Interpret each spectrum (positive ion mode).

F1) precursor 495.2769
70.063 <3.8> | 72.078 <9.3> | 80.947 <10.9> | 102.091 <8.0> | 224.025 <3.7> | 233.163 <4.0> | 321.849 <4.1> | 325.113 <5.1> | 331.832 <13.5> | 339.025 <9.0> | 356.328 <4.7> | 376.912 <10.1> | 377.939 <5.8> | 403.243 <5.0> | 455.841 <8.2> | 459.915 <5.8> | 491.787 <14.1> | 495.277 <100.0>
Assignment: Best ion formula, uncertain: C21H44NaO11+. This ion alone may not settle the call. Observed at 704 s.

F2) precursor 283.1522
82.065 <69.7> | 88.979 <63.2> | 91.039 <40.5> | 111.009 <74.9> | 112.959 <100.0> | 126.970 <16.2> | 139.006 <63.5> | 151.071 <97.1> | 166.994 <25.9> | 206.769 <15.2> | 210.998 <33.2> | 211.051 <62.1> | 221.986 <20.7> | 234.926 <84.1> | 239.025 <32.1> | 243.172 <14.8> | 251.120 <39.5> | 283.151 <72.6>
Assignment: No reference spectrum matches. No formula scored well. By mass alone: 91.039 C3H7O3+, 82.065 C5H8N+. Observed at 704 s.

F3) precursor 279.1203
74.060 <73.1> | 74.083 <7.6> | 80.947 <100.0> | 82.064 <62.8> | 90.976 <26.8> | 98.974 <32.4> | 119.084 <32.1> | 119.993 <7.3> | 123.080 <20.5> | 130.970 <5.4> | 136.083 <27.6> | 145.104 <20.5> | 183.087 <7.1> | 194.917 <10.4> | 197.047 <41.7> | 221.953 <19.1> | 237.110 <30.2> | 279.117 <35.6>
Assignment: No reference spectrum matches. No formula scored well. Precursor loses C2H2O to 237.110. By mass alone: 82.064 C5H8N+, 74.060 C3H8NO+. Observed at 704 s.

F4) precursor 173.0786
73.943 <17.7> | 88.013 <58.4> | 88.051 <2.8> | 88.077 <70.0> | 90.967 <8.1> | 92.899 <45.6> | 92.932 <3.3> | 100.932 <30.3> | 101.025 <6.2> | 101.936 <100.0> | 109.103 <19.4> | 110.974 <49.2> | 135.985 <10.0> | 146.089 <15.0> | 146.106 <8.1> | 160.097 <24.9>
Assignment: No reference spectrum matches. No formula scored well. Observed at 706 s.

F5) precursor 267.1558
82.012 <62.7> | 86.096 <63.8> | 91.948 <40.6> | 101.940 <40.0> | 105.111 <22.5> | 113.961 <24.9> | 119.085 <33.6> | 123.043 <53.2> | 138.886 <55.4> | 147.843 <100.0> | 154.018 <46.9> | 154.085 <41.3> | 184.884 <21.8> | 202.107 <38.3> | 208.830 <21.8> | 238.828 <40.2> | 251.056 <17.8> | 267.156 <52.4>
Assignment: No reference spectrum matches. No formula scored well. By mass alone: 86.096 C5H12N+. Commonly read as 86.096 (leucine or isoleucine immonium), though other structures fit. Observed at 706 s.

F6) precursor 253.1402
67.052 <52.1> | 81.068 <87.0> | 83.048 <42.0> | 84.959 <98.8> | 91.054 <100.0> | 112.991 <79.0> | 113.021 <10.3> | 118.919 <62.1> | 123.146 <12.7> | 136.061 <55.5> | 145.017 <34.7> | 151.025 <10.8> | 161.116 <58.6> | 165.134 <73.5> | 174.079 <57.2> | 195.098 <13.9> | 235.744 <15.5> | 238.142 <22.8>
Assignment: [M+Na]+ of C12H22O4; a weak lead is Dodecanedioic acid, O=C(O)CCCCCCCCCCC(=O)O or something close to it. Some main peaks are unassigned, so the spectrum may be mixed. Observed at 706 s.

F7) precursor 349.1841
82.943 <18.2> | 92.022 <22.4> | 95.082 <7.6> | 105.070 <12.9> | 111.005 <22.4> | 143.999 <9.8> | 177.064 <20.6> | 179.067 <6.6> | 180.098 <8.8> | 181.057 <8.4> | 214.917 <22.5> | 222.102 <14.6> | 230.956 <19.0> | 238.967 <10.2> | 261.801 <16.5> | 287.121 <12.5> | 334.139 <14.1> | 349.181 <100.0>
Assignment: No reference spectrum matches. No formula scored well. By mass alone: 105.070 C8H9+. Observed at 709 s.

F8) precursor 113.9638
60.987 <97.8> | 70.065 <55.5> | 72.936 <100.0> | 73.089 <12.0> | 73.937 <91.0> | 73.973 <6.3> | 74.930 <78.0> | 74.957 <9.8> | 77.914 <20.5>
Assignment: Reads as inorganic or metal-containing ion. Observed at 709 s.

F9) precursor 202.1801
62.061 <100.0> (C2H8NO+) | 62.982 <15.1> | 63.062 <11.6> | 69.070 <42.8> (C5H9+) | 71.085 <14.4> (C5H11+) | 85.064 <22.9> (C5H9O+) | 90.053 <15.0> | 102.092 <54.3> (C5H12NO+) | 103.095 <11.9> | 105.066 <3.8> | 108.124 <8.6> | 109.063 <8.5> | 123.065 <5.2> | 123.116 <14.1> (C9H15+ (C2H9NO2 lost)) | 126.993 <14.4> | 160.972 <12.9> | 161.103 <5.3> | 202.179 <34.1> (C11H24NO2+ (precursor))
Assignment: Ion C11H24NO2+, likely [M+H]+ of C11H23NO2; structure open. Observed at 709 s.
Candidates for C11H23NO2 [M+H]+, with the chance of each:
4-Hydroxy-1-(2-hydroxyethyl)-2,2,6,6-tetramethylpiperidine, CC1(C)CC(O)CC(C)(C)N1CCO (18%)
N-(2-hydroxyethyl)nonanamide, CCCCCCCCC(=O)NCCO (3%)
something else (79%)

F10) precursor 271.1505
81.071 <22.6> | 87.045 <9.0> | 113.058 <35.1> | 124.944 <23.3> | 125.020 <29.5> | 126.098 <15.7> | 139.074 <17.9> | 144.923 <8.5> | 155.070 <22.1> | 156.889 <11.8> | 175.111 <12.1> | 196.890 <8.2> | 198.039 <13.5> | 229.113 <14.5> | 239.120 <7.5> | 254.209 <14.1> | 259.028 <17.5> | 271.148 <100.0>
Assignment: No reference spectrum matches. No formula scored well. By mass alone: 87.045 C4H7O2+. Observed at 709 s.

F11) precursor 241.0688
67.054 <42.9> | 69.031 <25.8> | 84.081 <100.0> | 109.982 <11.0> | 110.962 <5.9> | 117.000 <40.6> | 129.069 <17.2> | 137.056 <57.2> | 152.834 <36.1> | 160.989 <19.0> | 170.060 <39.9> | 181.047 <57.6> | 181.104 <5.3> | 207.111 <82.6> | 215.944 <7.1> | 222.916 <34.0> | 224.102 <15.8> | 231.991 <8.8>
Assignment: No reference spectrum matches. No formula scored well. Precursor loses C2H4O2 to 181.047. By mass alone: 129.069 C10H9+, 67.054 C5H7+. Observed at 712 s.

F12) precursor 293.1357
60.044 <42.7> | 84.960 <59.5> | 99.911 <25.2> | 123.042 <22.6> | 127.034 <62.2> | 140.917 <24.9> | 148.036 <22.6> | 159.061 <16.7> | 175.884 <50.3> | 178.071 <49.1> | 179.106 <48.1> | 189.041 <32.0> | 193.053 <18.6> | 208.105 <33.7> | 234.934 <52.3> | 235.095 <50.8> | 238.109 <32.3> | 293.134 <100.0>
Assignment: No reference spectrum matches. No formula scored well. By mass alone: 60.044 C2H6NO+. Observed at 712 s.

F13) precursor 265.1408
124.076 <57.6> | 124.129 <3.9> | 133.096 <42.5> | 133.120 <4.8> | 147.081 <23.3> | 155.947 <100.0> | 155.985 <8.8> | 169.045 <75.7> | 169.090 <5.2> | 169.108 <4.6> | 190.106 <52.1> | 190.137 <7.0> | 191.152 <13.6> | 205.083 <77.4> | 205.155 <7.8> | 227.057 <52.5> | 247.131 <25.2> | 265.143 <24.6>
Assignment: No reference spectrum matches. No formula scored well. Precursor loses H2O to 247.131. By mass alone: 133.096 C5H13N2O2+. Observed at 712 s.

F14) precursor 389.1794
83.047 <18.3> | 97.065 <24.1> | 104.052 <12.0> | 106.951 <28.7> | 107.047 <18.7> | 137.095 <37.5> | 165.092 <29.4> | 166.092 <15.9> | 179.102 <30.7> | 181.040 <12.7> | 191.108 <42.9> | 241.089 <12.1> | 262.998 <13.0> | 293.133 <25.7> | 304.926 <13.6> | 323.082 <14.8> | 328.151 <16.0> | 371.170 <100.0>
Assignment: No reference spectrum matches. No formula scored well. Precursor loses H2O to 371.170. By mass alone: 97.065 C6H9O+. Observed at 714 s.

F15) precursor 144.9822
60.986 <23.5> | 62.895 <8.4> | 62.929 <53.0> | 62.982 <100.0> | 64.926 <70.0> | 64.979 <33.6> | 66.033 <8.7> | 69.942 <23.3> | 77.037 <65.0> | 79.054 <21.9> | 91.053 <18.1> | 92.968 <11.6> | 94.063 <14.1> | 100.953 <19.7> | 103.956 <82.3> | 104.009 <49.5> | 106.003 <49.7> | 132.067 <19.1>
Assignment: Reads as inorganic or metal-containing ion. A better scan would help confirm this. Observed at 715 s.

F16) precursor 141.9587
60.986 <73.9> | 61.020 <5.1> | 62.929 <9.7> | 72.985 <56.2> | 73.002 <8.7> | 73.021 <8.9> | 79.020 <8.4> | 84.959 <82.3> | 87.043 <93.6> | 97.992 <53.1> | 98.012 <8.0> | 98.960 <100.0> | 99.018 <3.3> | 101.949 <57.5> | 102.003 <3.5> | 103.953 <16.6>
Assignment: Reads as inorganic or metal-containing ion. A better scan would help confirm this. Observed at 717 s.

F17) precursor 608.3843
89.060 <100.0> (C4H9O2+) | 131.069 <9.8> | 133.086 <86.8> (C6H13O3+) | 176.010 <9.4> | 177.111 <66.9> (C8H17O4+) | 199.143 <27.1> | 212.071 <10.6> (C13H10NO2+) | 219.122 <10.8> (C10H19O5+) | 265.163 <6.3> (C12H25O6+) | 353.208 <9.9> | 456.135 <6.7> | 517.740 <13.6> | 548.332 <14.8> | 555.069 <20.0> | 591.352 <47.5> | 592.359 <35.2> | 593.357 <7.3> | 608.381 <7.4> (C26H58NO14+ (precursor))
Assignment: Likely HO-PEG13-OH, OCCOCCOCCOCCOCCOCCOCCOCCOCCOCCOCCOCCOCCO (C26H54O14, [M+NH4]+). Likely class: Organooxygen compounds. Observed at 717 s.
Candidates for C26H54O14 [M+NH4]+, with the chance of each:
HO-PEG13-OH, OCCOCCOCCOCCOCCOCCOCCOCCOCCOCCOCCOCCOCCO (83%)
something else (17%)

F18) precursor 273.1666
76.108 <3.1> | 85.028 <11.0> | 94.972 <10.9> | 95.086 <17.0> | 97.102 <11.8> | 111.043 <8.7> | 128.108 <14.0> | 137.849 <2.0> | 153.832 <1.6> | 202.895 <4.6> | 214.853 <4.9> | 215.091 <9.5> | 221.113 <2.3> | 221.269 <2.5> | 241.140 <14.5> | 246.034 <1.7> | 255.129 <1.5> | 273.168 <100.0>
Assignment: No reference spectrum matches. No formula scored well. Precursor loses CH4O to 241.140. By mass alone: 97.102 C7H13+, 95.086 C7H11+. Observed at 718 s.

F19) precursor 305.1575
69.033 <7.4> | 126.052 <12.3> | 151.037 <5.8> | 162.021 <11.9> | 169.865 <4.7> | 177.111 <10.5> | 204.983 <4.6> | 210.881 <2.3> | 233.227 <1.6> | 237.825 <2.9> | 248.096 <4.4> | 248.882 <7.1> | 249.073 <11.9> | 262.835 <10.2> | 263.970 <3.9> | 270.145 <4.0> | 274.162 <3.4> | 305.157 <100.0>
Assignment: Best ion formula, uncertain: C12H26NaO7+. A better scan would help confirm this. Observed at 720 s.

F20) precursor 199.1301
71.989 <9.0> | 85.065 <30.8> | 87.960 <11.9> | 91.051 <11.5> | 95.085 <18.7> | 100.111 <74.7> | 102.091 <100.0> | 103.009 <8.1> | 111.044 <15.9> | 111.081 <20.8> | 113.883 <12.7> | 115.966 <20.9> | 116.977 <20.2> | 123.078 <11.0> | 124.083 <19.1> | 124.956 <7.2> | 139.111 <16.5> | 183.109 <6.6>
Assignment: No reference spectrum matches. No formula scored well. By mass alone: 95.085 C7H11+. Observed at 720 s.

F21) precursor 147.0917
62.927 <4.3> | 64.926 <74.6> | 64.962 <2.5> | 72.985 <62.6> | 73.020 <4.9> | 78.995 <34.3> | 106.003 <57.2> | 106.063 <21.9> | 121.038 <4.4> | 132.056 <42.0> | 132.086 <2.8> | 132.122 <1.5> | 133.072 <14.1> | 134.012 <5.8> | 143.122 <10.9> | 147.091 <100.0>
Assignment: Best ion formula, uncertain: C9H11N2+. A better scan would help confirm this. Some main peaks are unassigned, so the spectrum may be mixed. Observed at 723 s.

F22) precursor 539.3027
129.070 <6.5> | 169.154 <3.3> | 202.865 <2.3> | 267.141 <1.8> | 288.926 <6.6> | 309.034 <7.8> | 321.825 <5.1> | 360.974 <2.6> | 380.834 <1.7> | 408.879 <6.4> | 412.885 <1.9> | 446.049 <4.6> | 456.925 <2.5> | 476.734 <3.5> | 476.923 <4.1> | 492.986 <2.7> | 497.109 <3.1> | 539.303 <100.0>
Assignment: Composition C23H48NaO12+; not identified further. This ion alone may not settle the call. Observed at 723 s.

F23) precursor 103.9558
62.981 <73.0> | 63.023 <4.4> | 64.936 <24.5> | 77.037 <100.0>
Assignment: Reads as inorganic or metal-containing ion. A better scan would help confirm this. Observed at 725 s.

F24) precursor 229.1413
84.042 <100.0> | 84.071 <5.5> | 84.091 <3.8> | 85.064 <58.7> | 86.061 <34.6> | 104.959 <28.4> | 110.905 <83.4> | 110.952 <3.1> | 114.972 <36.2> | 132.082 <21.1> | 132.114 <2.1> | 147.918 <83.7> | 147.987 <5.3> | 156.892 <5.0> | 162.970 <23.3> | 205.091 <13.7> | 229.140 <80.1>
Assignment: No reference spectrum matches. No formula scored well. By mass alone: 132.082 C9H10N+. Observed at 725 s.

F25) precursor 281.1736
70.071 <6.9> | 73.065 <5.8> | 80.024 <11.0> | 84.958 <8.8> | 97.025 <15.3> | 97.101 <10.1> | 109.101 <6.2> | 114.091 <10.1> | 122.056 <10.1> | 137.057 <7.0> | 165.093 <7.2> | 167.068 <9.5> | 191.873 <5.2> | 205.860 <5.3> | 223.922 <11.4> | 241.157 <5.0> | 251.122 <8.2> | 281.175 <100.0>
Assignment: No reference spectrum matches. No formula scored well. By mass alone: 109.101 C8H13+, 97.101 C7H13+, 80.024 C3H2N3+. Observed at 726 s.

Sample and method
Species: Homo sapiens
Mass spectrometer: 6540 Q-TOF LC/MS
Preparation in this study: Intracellular metabolites extracted with cold acetonitrile/water and methanol:ACN:water; HSS T3 C18 reversed-phase UPLC, Agilent 6540 Q-TOF, positive mode, data-dependent MS/MS.
Sample: treatment: anti-CD3/CD28 antibodies; time: 16 h; material: MAIT cells (CD161+ TCR Va7.2+), intracellular extract
Data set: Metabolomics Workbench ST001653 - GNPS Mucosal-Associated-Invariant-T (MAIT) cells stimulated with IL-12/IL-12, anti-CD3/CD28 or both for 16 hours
